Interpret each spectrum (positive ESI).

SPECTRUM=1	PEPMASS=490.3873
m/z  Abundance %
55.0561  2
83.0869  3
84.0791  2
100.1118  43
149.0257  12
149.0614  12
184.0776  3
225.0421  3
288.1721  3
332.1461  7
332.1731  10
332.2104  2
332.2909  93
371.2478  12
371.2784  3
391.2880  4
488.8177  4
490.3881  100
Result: Best ion formula, uncertain: C30H52NO4+. This scan alone may not settle the call. Estimated probability 0.68. tR 219 s.
Annotated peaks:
m/z 490.3881 C30H52NO4+ (precursor)
m/z 100.1118 C6H14N+

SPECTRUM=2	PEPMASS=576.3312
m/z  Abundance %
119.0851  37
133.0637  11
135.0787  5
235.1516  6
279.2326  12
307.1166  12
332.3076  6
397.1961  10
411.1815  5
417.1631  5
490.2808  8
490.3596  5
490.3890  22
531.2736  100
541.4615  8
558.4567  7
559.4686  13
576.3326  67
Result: Mass differences fit C2H7N to 531.2736. Fragments with one fitting formula: 119.0851 C9H11+. Formula: undetermined. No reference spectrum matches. tR 219 s.

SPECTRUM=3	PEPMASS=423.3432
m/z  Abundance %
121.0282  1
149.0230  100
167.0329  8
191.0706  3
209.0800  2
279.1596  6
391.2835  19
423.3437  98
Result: Best ion formula, uncertain: C24H48NaO4+. This scan alone may not settle the call. tR 222 s.

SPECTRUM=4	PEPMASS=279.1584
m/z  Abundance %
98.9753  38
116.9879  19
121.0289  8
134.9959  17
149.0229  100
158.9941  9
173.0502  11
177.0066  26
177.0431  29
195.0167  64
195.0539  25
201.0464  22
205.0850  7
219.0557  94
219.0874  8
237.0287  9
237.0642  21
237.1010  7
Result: Ion formula C16H23O4+; adduct and structure open. May be an in-source fragment. Some main peaks are unassigned, so the spectrum may be mixed. tR 224 s.

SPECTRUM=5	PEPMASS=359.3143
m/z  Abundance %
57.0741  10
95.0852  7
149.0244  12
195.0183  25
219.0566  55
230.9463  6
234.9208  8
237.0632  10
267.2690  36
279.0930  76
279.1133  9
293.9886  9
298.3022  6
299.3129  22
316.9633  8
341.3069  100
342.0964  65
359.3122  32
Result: Ion formula C21H43O4+; adduct and structure open. This scan alone may not settle the call. tR 224 s.

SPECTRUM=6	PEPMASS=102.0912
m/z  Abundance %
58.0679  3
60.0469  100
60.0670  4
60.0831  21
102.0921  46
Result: Best ion formula, uncertain: C5H12NO+. tR 225 s.

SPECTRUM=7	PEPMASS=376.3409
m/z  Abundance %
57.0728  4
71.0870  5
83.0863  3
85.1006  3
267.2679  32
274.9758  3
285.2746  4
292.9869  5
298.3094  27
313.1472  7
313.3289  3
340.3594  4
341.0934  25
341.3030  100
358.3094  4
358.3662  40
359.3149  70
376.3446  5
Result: Best ion formula, uncertain: C21H46NO4+. This ion alone may not settle the call. tR 226 s.

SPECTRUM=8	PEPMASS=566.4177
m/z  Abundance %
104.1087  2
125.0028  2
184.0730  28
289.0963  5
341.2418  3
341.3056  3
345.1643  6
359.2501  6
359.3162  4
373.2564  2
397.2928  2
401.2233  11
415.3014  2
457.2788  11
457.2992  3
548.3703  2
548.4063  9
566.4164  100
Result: Probably LPC 21:0, C29H60NO7P, as [M+H]+. Estimated probability 0.74. tR 227 s.
Annotated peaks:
m/z 566.4164 C29H61NO7P+ (precursor)
m/z 548.4063 C29H59NO6P+ loss of H2O
m/z 359.3162 C21H43O4+
m/z 341.3056 C21H41O3+
m/z 184.0730 C5H15NO4P+

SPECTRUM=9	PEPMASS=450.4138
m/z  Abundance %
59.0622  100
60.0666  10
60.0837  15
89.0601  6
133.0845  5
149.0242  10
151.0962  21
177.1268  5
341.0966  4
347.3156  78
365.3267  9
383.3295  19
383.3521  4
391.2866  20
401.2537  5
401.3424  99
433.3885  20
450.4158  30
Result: Mass differences fit NH3 to 433.3885. Fragments with one fitting formula: 89.0601 C4H9O2+. Formula: undetermined. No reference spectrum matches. tR 230 s.

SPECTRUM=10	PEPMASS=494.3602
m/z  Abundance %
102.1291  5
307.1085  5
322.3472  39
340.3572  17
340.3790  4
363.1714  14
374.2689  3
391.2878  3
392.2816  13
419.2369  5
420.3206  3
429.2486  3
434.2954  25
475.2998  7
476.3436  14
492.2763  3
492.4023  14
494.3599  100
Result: Probably LPE O-20:1, C25H52NO6P, as [M+H]+. tR 233 s.

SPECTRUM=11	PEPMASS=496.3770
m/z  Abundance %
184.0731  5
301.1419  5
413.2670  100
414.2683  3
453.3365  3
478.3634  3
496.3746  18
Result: Best ion formula, uncertain: C25H55NO6P+. This scan alone may not settle the call. Some main peaks are unassigned, so the spectrum may be mixed. tR 234 s.

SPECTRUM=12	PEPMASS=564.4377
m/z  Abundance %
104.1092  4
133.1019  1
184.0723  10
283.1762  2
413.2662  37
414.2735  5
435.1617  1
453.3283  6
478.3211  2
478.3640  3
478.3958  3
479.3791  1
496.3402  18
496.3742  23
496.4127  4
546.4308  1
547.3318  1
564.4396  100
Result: Best ion formula, uncertain: C30H63NO6P+. This scan alone may not settle the call. tR 235 s.

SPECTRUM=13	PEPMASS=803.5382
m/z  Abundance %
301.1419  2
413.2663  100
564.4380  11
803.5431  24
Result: Best ion formula, uncertain: C48H76NaO8+. This scan alone may not settle the call. Estimated probability 0.79. tR 235 s.
Annotated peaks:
m/z 803.5431 C48H76NaO8+ (precursor)
m/z 413.2663 C24H38NaO4+

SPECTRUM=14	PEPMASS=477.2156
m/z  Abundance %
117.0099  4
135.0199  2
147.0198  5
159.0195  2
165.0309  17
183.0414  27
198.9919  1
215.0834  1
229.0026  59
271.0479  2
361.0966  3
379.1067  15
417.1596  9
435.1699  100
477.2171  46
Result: Best ion formula, uncertain: C22H39O7P2+. Estimated probability 0.74. tR 238 s.
Annotated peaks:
m/z 477.2171 C22H39O7P2+ (precursor)
m/z 435.1699 C19H33O7P2+ loss of C3H6
m/z 417.1596 C19H31O6P2+ loss of C3H8O
m/z 379.1067 C15H25O7P2+ loss of C7H14
m/z 229.0026 C5H11O6P2+
m/z 165.0309 C5H10O4P+
m/z 147.0198 C5H8O3P+

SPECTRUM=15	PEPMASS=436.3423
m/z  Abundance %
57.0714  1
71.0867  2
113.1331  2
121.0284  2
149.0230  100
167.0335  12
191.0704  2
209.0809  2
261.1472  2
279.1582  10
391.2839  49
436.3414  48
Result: Ion C26H46NO4+, likely [M+NH4]+ of C26H42O4; structure open. Class: Benzene and substituted derivatives. This scan alone may not settle the call. Estimated probability 0.86. tR 240 s.
Annotated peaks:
m/z 436.3414 C26H46NO4+ (precursor)
m/z 391.2839 C24H39O4+ loss of C2H7N
m/z 279.1582 C16H23O4+ loss of C10H23N
m/z 167.0335 C8H7O4+
m/z 149.0230 C8H5O3+

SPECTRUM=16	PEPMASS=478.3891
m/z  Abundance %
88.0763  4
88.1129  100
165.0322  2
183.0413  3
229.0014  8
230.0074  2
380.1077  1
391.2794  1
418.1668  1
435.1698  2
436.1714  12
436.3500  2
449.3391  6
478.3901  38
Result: Best ion formula, uncertain: C29H52NO4+. The call may need more than this one scan. Estimated probability 0.71. tR 241 s.
Annotated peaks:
m/z 478.3901 C29H52NO4+ (precursor)
m/z 88.1129 C5H14N+

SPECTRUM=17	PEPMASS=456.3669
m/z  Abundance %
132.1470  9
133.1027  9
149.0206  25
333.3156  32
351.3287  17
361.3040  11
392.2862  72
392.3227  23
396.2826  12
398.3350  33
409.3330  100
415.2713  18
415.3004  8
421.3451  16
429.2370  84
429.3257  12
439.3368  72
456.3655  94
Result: Best ion formula, uncertain: C26H50NO5+. This scan alone may not settle the call. tR 244 s.

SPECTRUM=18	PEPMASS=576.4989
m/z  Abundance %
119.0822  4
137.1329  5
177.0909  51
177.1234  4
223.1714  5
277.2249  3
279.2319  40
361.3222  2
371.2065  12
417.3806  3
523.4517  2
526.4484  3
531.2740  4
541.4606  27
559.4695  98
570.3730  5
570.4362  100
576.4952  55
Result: Best ion formula, uncertain: C36H66NO4+. Estimated probability 0.57. tR 246 s.
Annotated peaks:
m/z 576.4952 C36H66NO4+ (precursor)
m/z 559.4695 C36H63O4+ loss of NH3
m/z 541.4606 C36H61O3+ loss of H2O + NH3
m/z 279.2319 C18H31O2+
m/z 177.0909 C11H13O2+
m/z 137.1329 C10H17+

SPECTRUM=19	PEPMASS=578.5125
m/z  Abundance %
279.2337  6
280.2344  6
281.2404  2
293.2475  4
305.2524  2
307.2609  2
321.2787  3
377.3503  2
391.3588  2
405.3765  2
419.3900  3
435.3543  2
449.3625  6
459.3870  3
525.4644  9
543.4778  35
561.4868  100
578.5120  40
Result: Ion C36H68NO4+, likely [M+NH4]+ of C36H64O4; structure open. Class: Fatty Acyls. Estimated probability 0.85. tR 252 s.
Chance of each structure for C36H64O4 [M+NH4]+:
CCCCCCC1C=CC(CCCCCCCC(=O)O)C(C=CCCCCCCCC(=O)O)C1CCCCCC (30%)
CCCCCC=CCC1C(CCCCCC)C=CC(CCCCCCCC(=O)O)C1CCCCCCCC(=O)O (13%)
CCCCCC1C=CC(CCCCCCCCC(=O)O)C(C=CCCCCCCCCC(=O)O)C1CCCCC (9%)
other (48%)
Annotated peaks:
m/z 578.5120 C36H68NO4+ (precursor)
m/z 561.4868 C36H65O4+ loss of NH3
m/z 543.4778 C36H63O3+ loss of H2O + NH3
m/z 525.4644 C36H61O2+ loss of 2 H2O + NH3
m/z 449.3625 C28H49O4+ loss of C8H19N
m/z 279.2337 C18H31O2+

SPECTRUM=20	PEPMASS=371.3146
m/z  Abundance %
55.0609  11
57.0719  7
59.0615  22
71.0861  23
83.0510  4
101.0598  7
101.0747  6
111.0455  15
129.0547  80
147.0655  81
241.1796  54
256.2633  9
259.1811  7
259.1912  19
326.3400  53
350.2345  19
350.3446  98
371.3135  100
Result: Ion C22H43O4+, likely [M+H]+ of C22H42O4; structure open. Class: Fatty Acyls. Estimated probability 0.92. tR 255 s.
Chance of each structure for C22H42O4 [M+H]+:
Di(2-ethylhexyl) adipate, CCCCC(CC)COC(=O)CCCCC(=O)OCC(CC)CCCC (30%)
Dioctyl adipate, CCCCCCCCOC(=O)CCCCC(=O)OCCCCCCCC (14%)
other (56%)
Annotated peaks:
m/z 371.3135 C22H43O4+ (precursor)
m/z 259.1912 C14H27O4+ loss of C8H16
m/z 241.1796 C14H25O3+ loss of C8H18O
m/z 147.0655 C6H11O4+
m/z 129.0547 C6H9O3+
m/z 101.0598 C5H9O2+
m/z 71.0861 C5H11+

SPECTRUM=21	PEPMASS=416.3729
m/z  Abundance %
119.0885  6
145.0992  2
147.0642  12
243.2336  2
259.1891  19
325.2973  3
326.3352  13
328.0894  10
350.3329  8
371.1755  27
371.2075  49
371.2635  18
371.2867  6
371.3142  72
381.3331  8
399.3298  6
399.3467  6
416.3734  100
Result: Best ion formula, uncertain: C24H50NO4+. This scan alone may not settle the call. tR 255 s.

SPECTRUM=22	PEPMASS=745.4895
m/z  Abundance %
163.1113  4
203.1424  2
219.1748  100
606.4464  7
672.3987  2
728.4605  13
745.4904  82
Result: [M+NH4]+ of C44H61N3O6; best candidate, uncertain: CC(C)(C)c1cc(Cn2c(=O)n(Cc3cc(C(C)(C)C)c(O)c(C(C)(C)C)c3)c(=O)n(Cc3cc(C(C)(C)C)c(O)c(C(C)(C)C)c3)c2=O)ccc1O. Estimated probability 0.67. tR 255 s.
Chance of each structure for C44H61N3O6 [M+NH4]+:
CC(C)(C)c1cc(Cn2c(=O)n(Cc3cc(C(C)(C)C)c(O)c(C(C)(C)C)c3)c(=O)n(Cc3cc(C(C)(C)C)c(O)c(C(C)(C)C)c3)c2=O)ccc1O (67%)
other (33%)
Annotated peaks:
m/z 745.4904 C44H65N4O6+ (precursor)
m/z 728.4605 C44H62N3O6+ loss of NH3
m/z 219.1748 C15H23O+
m/z 163.1113 C11H15O+

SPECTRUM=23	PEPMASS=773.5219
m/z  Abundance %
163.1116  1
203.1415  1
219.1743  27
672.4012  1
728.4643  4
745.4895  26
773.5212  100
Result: Mass differences fit C2H4 to 745.4895, C2H7N to 728.4643. Formula: undetermined. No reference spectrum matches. tR 256 s.

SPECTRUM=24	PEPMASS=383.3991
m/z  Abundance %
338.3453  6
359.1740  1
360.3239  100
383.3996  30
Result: Best ion formula, uncertain: C24H51N2O+. This scan alone may not settle the call. Some main peaks are unassigned, so the spectrum may be mixed. tR 271 s.

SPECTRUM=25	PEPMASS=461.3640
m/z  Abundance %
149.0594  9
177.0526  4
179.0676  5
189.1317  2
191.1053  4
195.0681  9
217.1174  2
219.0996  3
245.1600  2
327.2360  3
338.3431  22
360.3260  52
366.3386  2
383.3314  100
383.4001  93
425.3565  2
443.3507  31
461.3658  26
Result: Ion formula C29H49O4+; adduct and structure open. This scan alone may not settle the call. Estimated probability 0.93. tR 271 s.
Chance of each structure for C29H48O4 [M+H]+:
Cc1c(C)c2c(c(C(=O)O)c1O)CCC(C)(CCCC(C)CCCC(C)CCCC(C)C)O2 (22%)
Cc1c(O)c(C)c(C(=O)O)c2c1CCC(C)(CCCC(C)CCCC(C)CCCC(C)C)O2 (19%)
Cc1c(O)c(C(=O)O)c(C)c2c1CCC(C)(CCCC(C)CCCC(C)CCCC(C)C)O2 (in silico) (4%)
CCCCCCCCCCCCCCCCC1(C)CCc2c(c(C)c(C)c(O)c2C(=O)O)O1 (3%)
other (52%)
Annotated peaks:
m/z 461.3658 C29H49O4+ (precursor)
m/z 443.3507 C29H47O3+ loss of H2O
m/z 383.3314 C27H43O+ loss of C2H6O3
m/z 149.0594 C9H9O2+

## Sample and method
Species: Mus musculus
This injection: treatment: maternal control diet, no BPA; material: plasma; time: 10 months
Data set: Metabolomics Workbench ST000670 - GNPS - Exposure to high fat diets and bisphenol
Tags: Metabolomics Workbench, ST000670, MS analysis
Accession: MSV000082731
